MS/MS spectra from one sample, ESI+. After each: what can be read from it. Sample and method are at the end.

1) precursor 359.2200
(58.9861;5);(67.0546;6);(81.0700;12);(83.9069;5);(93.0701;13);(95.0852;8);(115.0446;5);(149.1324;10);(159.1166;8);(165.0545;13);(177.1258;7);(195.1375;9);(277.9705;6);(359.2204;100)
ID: Best ion formula, uncertain: C20H32NaO4+. Another ion of the same compound would help confirm this. Observed at 4.5 min.
Peaks:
359.2204 precursor
195.1375 C12H19O2+ loss of C8H13NaO2
177.1258 C10H18NaO+ loss of C10H14O3
165.0545 C9H9O3+ loss of C11H23NaO
159.1166 C12H15+
149.1324 C11H17+
95.0852 C7H11+
93.0701 C7H9+
81.0700 C6H9+
67.0546 C5H7+

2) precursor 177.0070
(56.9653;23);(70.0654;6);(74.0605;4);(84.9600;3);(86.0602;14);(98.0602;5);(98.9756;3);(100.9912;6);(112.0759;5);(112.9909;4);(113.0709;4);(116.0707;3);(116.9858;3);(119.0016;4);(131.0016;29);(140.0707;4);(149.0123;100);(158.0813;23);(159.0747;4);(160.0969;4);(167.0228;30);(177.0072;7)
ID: Probably not a sample metabolite as such: calcium adduct ion, CaC4H9O5+. Observed at 0.3 min.

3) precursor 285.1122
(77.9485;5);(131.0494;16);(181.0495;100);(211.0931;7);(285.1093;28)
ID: [M+H]+ of C17H16O4; a weak lead is Flavokawain b, COc1cc(O)c(C(=O)C=Cc2ccccc2)c(OC)c1 or something close to it. Observed at 4.8 min.
Peaks:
285.1093 precursor
181.0495 C9H9O4+ loss of C8H8
131.0494 C9H7O+ loss of C8H10O3
Structure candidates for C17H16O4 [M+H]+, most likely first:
Flavokawain b, COc1cc(O)c(C(=O)C=Cc2ccccc2)c(OC)c1, p=0.41
Alpinetin Methyl Ether, COc1cc(OC)c2c(c1)OC(c1ccccc1)CC2=O, p=0.16
2',4'-dihydroxy-3'-methyl-6'-methoxychalcone, COc1cc(O)c(C)c(O)c1C(=O)C=Cc1ccccc1, p=0.08
COc1cc2c(c(O)c1C)C(=O)CC(c1ccccc1)O2, p=0.04
other, p=0.31

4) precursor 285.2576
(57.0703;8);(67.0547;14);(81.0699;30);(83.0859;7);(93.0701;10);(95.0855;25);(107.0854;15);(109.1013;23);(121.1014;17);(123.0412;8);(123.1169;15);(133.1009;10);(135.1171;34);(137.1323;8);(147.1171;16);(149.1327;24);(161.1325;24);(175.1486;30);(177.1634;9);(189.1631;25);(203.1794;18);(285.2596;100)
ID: Candidate ion formulas, none certain: C21H33+ 0.89. Under C21H33+: peaks explained: 203.1794 C15H23+, 189.1631 C14H21+, 177.1634 C13H21+, 175.1486 C13H19+, 161.1325 C12H17+, 149.1327 C11H17+, 147.1171 C11H15+, 137.1323 C10H17+, 135.1171 C10H15+, 133.1009 C10H13+, 123.1169 C9H15+, 121.1014 C9H13+, 109.1013 C8H13+, 107.0854 C8H11+, 95.0855 C7H11+, 93.0701 C7H9+, 83.0859 C6H11+, 81.0699 C6H9+, 67.0547 C5H7+, 57.0703 C4H9+. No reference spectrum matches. Observed at 5.7 min.

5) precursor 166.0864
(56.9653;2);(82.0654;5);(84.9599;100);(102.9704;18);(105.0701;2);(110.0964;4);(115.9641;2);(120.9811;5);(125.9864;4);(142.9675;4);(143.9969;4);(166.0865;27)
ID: Composition C9H12NO2+; not identified further. Some main peaks are unassigned, so the spectrum may be mixed. Observed at 3.7 min.

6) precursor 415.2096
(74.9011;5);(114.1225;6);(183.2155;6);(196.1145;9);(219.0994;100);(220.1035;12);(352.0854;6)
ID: Best ion formula, uncertain: C22H32NaO6+. Observed at 2.9 min.
Peaks:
219.0994 C11H16NaO3+ loss of C11H16O3

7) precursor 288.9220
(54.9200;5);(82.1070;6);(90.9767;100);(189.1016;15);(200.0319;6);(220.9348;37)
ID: Likely inorganic or metal-containing ion. Observed at 3.7 min.

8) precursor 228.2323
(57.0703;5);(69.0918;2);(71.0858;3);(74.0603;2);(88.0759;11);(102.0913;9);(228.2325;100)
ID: Likely Tetradecanamide, CCCCCCCCCCCCCC(N)=O or a close isomer (C14H29NO, [M+H]+). Likely class: Fatty Acyls. Observed at 6.8 min.
Peaks:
228.2325 precursor
102.0913 C5H12NO+ loss of C9H18
88.0759 C4H10NO+ loss of C10H20
74.0603 C3H8NO+ loss of C11H22
71.0858 C5H11+ loss of C9H19NO
57.0703 C4H9+ loss of C10H21NO
Structure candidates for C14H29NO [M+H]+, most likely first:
Tetradecanamide, CCCCCCCCCCCCCC(N)=O, p=0.90
other, p=0.10

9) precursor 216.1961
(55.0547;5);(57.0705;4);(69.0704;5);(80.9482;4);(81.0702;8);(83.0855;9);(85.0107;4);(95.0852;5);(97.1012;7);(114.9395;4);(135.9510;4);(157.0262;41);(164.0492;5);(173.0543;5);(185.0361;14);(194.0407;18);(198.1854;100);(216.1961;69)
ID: Best ion formula, uncertain: C12H26NO2+. Observed at 3.5 min.
Peaks:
216.1961 precursor
198.1854 C12H24NO+ loss of H2O
97.1012 C7H13+ loss of C5H13NO2
95.0852 C7H11+ loss of C5H15NO2
83.0855 C6H11+ loss of C6H15NO2
81.0702 C6H9+ loss of C6H17NO2
69.0704 C5H9+ loss of C7H17NO2
55.0547 C4H7+ loss of C8H19NO2

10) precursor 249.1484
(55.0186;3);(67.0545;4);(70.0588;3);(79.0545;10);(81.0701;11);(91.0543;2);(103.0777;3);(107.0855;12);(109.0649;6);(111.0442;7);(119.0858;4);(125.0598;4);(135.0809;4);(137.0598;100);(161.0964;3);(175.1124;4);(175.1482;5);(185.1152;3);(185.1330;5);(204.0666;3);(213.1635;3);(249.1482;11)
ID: Likely formula C15H20O3 ([M+H]+, ion C15H21O3+). Observed at 5.1 min.
Peaks:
249.1482 precursor
185.1330 C14H17+ loss of CH2O2 + H2O
175.1482 C13H19+ loss of C2H2O3
137.0598 C8H9O2+ loss of C7H12O
119.0858 C9H11+ loss of C6H10O3
111.0442 C6H7O2+ loss of C9H14O
109.0649 C7H9O+ loss of C8H12O2
107.0855 C8H11+ loss of C7H10O3
81.0701 C6H9+ loss of C9H12O3
79.0545 C6H7+ loss of C9H14O3

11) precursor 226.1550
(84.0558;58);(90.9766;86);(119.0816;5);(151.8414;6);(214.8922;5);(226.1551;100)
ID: By mass alone: 119.0816 C4H11N2O2+, 84.0558 C3H6N3+. Formula: undetermined. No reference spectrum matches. Observed at 2.2 min.

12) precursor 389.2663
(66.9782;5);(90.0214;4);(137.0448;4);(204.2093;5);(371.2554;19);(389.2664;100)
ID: Neutral losses: H2O to 371.2554. Candidate ion formulas, none certain: C22H38NaO4+ 0.83. The first would be C22H38O4 as [M+Na]+. Under C22H38NaO4+: fragment formulas: 371.2554 C22H36NaO3+, 66.9782 CNaO2+. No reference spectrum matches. Observed at 6.0 min.

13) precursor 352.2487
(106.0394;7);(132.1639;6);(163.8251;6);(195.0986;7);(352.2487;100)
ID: Best ion formula, uncertain: C20H34NO4+. This scan alone may not settle the call. Observed at 3.5 min.

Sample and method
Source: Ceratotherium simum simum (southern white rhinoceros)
Mass spectrometer: Q Exactive
Method: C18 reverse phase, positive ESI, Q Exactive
Sex: female
Extract: methanol-water (1:1)
Material: feces
Health: healthy
Title: SD Zoo - Rhino fecal samples 2019
